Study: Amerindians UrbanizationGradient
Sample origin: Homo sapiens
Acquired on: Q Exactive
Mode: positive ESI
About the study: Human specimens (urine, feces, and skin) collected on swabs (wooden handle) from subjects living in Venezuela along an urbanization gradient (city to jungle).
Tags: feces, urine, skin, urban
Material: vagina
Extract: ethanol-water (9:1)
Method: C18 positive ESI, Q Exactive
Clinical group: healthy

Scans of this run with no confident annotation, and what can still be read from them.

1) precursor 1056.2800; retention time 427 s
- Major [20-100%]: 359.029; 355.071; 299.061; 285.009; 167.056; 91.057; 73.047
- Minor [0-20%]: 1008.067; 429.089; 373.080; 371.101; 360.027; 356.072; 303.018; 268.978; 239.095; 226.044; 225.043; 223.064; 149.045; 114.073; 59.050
Reads as siloxane background ion.

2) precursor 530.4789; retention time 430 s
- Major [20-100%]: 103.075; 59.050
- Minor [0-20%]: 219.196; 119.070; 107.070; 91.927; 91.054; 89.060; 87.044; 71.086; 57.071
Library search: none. Formula candidates: C31H64NO5+, score 0.87. The first would be C31H60O5 as [M+NH4]+. Under C31H64NO5+: assigned ions: 119.070 C5H11O3+, 103.075 C5H11O2+, 87.044 C4H7O2+, 71.086 C5H11+, 59.050 C3H7O+, 57.071 C4H9+.

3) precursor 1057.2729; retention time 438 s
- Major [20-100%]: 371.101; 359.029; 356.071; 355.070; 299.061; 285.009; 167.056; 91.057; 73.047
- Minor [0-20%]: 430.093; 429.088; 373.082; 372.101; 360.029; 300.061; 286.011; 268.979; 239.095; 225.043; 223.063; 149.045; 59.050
Reads as siloxane background ion.

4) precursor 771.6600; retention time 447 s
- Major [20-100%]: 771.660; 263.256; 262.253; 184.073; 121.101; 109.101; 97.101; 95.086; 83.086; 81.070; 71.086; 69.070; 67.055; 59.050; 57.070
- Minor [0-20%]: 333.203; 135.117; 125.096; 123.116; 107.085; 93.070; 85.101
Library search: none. Formula: undetermined. Small ions: 135.117 C10H15+, 123.116 C9H15+, 109.101 C8H13+, 107.085 C8H11+, 97.101 C7H13+, 95.086 C7H11+, 93.070 C7H9+, 85.101 C6H13+, 83.086 C6H11+, 81.070 C6H9+, 71.086 C5H11+, 69.070 C5H9+, 67.055 C5H7+, 59.050 C3H7O+, 57.070 C4H9+.

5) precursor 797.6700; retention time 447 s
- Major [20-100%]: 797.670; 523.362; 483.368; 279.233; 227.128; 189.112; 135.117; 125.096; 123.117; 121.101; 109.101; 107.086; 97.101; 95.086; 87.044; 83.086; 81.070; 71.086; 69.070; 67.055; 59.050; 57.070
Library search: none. Formula: undetermined. Small ions: 135.117 C10H15+, 123.117 C9H15+, 109.101 C8H13+, 107.086 C8H11+, 97.101 C7H13+, 95.086 C7H11+, 87.044 C4H7O2+, 83.086 C6H11+, 81.070 C6H9+, 71.086 C5H11+, 69.070 C5H9+, 67.055 C5H7+, 59.050 C3H7O+, 57.070 C4H9+.

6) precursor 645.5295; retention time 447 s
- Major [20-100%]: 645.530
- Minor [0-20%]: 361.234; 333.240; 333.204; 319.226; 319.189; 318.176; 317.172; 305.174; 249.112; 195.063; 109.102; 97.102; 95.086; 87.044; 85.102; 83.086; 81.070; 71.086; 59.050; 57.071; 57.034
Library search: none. Formula: undetermined. Small ions: 109.102 C8H13+, 97.102 C7H13+, 95.086 C7H11+, 87.044 C4H7O2+, 85.102 C6H13+, 83.086 C6H11+, 81.070 C6H9+, 71.086 C5H11+, 59.050 C3H7O+, 57.071 C4H9+, 57.034 C3H5O+.

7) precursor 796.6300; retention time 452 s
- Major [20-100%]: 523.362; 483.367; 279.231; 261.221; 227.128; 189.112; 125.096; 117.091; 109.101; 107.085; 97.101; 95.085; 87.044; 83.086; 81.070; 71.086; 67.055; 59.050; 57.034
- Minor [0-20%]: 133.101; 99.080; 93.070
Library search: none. Formula: undetermined. Small ions: 109.101 C8H13+, 107.085 C8H11+, 97.101 C7H13+, 95.085 C7H11+, 93.070 C7H9+, 87.044 C4H7O2+, 83.086 C6H11+, 81.070 C6H9+, 71.086 C5H11+, 67.055 C5H7+, 59.050 C3H7O+, 57.034 C3H5O+.

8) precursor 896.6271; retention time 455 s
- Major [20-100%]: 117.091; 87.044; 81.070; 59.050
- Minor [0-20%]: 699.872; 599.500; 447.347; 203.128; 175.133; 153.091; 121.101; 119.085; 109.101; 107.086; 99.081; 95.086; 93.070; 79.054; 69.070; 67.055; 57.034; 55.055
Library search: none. Formula: undetermined. Small ions: 109.101 C8H13+, 95.086 C7H11+, 93.070 C7H9+, 87.044 C4H7O2+, 81.070 C6H9+, 67.055 C5H7+, 59.050 C3H7O+, 57.034 C3H5O+.

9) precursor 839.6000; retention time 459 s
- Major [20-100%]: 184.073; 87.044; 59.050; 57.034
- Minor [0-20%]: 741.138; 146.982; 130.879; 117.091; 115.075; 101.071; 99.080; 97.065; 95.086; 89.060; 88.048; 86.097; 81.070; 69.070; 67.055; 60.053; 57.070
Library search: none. Formula: undetermined. Small ions: 89.060 C4H9O2+, 87.044 C4H7O2+, 81.070 C6H9+, 59.050 C3H7O+, 57.070 C4H9+, 57.034 C3H5O+.
